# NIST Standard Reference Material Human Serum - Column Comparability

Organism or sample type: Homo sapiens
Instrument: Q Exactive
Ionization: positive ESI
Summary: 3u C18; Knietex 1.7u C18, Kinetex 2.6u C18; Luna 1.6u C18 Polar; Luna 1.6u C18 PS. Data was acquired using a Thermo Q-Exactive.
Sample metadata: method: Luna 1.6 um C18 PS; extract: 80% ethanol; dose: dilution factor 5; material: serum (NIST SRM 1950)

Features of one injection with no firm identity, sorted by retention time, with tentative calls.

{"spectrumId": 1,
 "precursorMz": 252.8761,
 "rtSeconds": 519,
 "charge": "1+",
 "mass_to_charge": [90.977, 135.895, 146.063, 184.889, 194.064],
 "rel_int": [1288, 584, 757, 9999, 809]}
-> Reads as inorganic or metal-containing ion.

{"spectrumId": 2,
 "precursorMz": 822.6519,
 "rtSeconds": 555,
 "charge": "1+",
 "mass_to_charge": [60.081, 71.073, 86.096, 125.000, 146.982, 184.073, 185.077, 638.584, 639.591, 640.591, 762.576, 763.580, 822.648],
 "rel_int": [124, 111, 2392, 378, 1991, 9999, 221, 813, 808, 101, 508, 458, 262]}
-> Best ion formula, uncertain: C46H91N2NaO6P+. What was isolated is the M+1 isotope of that ion.

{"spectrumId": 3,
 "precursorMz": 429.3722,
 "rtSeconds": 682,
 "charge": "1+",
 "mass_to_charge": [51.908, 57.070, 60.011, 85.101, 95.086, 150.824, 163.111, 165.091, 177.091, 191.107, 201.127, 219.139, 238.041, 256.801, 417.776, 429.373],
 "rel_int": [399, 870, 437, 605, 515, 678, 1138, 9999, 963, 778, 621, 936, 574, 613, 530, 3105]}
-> Best ion formula, uncertain: C29H49O2+.
Peak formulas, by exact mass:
  57.070 C4H9+
  85.101 C6H13+
  95.086 C7H11+
  163.111 C11H15O+
  165.091 C10H13O2+
  177.091 C11H13O2+
  191.107 C12H15O2+
  201.127 C14H17O+
  429.373 C29H49O2+ (precursor)
Possible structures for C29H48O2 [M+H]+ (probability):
  Cc1c(C)c2c(c(C)c1O)C=CC(C)(CCCC(C)CCCC(C)CCCC(C)C)O2, p=30%
  Cc1c(C)c2c(c(C)c1O)CCC(C)(CCCC(C)CCCC(C)CCC1CC1C)O2, p=5%
  something else, p=65%

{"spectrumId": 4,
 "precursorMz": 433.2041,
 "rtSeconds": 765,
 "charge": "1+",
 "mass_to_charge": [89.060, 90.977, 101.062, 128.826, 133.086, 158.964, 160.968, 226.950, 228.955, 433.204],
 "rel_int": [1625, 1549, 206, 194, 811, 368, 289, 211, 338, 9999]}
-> No confident match or formula.

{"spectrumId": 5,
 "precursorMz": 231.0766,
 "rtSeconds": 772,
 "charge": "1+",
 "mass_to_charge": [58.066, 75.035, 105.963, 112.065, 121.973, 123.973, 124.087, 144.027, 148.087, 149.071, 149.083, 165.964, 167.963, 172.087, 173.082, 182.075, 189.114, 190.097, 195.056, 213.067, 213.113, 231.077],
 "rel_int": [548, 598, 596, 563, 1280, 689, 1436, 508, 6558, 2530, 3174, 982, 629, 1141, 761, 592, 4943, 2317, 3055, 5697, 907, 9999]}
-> Losses from the precursor: H2O to 213.067, 2 H2O to 195.056.

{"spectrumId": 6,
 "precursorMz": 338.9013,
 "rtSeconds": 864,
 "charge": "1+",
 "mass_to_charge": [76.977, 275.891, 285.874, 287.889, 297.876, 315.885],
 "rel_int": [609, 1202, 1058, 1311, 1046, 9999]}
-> Reads as inorganic or metal-containing ion.
